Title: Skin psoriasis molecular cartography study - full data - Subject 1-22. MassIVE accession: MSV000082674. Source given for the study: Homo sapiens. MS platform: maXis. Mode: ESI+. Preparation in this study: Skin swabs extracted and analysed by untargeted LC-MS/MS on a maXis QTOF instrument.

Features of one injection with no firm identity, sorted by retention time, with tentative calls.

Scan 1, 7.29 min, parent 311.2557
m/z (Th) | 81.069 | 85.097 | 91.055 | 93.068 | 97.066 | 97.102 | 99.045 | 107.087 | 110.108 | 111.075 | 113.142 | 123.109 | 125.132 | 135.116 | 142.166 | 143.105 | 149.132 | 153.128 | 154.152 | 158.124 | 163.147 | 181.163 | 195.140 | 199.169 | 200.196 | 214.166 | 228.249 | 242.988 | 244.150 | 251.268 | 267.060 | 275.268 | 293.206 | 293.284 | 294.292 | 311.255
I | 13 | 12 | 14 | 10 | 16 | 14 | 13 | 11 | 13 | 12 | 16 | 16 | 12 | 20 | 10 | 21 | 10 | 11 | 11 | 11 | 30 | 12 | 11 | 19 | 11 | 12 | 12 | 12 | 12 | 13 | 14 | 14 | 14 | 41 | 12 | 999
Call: The ion is C17H36NaO3+. Another ion of the same compound would help confirm this.

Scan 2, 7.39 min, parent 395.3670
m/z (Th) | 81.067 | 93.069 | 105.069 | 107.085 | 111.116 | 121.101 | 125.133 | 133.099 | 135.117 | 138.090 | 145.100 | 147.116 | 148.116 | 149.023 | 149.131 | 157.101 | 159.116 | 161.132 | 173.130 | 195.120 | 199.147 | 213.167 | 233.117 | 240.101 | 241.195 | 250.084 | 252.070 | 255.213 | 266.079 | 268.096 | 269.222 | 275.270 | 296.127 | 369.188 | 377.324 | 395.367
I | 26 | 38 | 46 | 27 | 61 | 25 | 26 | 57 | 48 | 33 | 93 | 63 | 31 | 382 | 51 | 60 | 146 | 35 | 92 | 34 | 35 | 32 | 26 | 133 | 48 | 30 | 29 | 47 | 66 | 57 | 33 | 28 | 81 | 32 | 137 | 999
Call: Tentative composition C29H47+. This scan alone may not settle the call.

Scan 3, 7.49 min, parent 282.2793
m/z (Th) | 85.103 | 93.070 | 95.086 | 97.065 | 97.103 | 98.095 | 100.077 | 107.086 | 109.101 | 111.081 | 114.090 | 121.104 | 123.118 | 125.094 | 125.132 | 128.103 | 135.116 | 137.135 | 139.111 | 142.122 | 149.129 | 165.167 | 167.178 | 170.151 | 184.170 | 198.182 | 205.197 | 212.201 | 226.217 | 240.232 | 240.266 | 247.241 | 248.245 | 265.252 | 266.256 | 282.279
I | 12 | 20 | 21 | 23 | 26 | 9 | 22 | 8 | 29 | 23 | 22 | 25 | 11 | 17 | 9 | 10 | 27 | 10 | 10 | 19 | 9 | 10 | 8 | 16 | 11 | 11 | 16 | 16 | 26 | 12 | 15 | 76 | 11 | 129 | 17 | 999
ion | - | C7H9+ | C7H11+ | C6H9O+ | - | C6H12N+ | - | C8H11+ | C8H13+ | C7H11O+ | - | - | - | - | C9H17+ | - | C10H15+ | - | C9H15O+ | C8H16NO+ | - | - | C12H23+ | - | C11H22NO+ (loss of C7H14) | - | - | C13H26NO+ (loss of C5H10) | C14H28NO+ (loss of C4H8) | C15H30NO+ (loss of C3H6) | - | C18H31+ (loss of H2O + NH3) | - | C18H33O+ (loss of NH3) | - | C18H36NO+ precursor
Call: Tentatively the lipid FA 18:1 amide (C18H35NO, [M+H]+). Estimated probability 0.57.

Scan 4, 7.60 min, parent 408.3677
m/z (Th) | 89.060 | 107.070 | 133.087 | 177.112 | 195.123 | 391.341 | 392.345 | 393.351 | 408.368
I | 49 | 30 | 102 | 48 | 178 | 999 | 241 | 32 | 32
ion | - | - | - | - | C8H19O5+ | C22H47O5+ (loss of NH3) | - | - | C22H50NO5+ precursor
Call: Tentatively 2-[2-[2-(2-tetradecoxyethoxy)ethoxy]ethoxy]ethanol, CCCCCCCCCCCCCCOCCOCCOCCOCCO or a related isomer (C22H46O5, [M+NH4]+). Likely class: Organooxygen compounds. Estimated probability 0.62.
Possible structures for C22H46O5 [M+NH4]+ (probability): 2-[2-[2-(2-tetradecoxyethoxy)ethoxy]ethoxy]ethanol, CCCCCCCCCCCCCCOCCOCCOCCOCCO, p=0.62; other, p=0.38

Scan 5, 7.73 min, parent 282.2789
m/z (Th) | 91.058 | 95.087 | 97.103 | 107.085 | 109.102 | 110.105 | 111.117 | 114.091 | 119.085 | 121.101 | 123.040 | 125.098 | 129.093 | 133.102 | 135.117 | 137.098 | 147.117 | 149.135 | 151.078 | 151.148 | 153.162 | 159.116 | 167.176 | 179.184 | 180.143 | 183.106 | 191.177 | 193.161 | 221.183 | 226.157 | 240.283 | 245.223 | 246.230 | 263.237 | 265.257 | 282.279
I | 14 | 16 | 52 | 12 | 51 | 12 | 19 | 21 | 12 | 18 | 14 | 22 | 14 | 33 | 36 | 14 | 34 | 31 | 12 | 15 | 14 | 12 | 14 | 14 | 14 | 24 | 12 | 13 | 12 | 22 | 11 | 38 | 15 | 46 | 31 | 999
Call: Tentative composition C18H36NO+.

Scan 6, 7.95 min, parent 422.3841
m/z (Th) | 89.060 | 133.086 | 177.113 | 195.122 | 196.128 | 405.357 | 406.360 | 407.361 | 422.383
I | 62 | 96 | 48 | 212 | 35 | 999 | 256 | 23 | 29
ion | - | - | - | C8H19O5+ | - | C23H49O5+ (loss of NH3) | - | - | C23H52NO5+ precursor
Call: Tentatively 2-[2-[2-(2-pentadecoxyethoxy)ethoxy]ethoxy]ethanol, CCCCCCCCCCCCCCCOCCOCCOCCOCCO or a related isomer (C23H48O5, [M+NH4]+). Likely class: Organooxygen compounds. Estimated probability 0.65.
Possible structures for C23H48O5 [M+NH4]+ (probability): 2-[2-[2-(2-pentadecoxyethoxy)ethoxy]ethoxy]ethanol, CCCCCCCCCCCCCCCOCCOCCOCCOCCO, p=0.65; other, p=0.35

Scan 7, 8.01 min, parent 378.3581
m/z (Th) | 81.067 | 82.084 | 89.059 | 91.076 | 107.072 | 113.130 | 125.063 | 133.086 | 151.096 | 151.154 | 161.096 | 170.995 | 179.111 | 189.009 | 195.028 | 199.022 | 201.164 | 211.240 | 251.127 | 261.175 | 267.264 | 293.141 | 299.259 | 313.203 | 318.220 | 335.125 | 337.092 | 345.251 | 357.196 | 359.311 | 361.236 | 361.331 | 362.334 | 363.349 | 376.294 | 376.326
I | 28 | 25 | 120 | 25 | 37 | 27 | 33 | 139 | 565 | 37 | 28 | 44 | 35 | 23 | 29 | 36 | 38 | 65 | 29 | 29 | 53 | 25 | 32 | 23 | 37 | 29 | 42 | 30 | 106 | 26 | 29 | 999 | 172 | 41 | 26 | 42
ion | - | - | - | - | - | - | - | - | C6H15O4+ | - | - | - | - | - | - | - | - | - | - | - | - | - | - | - | - | - | - | - | - | - | - | C21H45O4+ (loss of NH3) | - | - | - | -
Call: Ion C21H48NO4+, likely [M+NH4]+ of C21H44O4; structure open. This scan alone may not settle the call. Estimated probability 0.91.
Possible structures for C21H44O4 [M+NH4]+ (probability): 2-[2-(2-pentadecoxyethoxy)ethoxy]ethanol, CCCCCCCCCCCCCCCOCCOCCOCCO, p=0.30; other, p=0.70

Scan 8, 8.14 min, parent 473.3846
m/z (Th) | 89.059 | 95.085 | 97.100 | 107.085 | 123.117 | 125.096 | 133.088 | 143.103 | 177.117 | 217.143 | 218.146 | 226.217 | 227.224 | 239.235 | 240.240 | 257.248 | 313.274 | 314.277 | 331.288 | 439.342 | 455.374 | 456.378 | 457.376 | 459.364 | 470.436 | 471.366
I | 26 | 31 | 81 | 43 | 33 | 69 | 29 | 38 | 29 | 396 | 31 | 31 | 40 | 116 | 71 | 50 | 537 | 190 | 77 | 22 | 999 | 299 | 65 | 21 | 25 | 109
ion | - | - | C7H13+ | C8H11+ | - | C8H13O+ | - | - | - | C11H21O4+ | - | - | - | C16H31O+ | - | C16H33O2+ | C19H37O3+ | - | - | - | C27H51O5+ (loss of H2O) | - | - | - | - | -
Call: Tentative composition C27H53O6+.
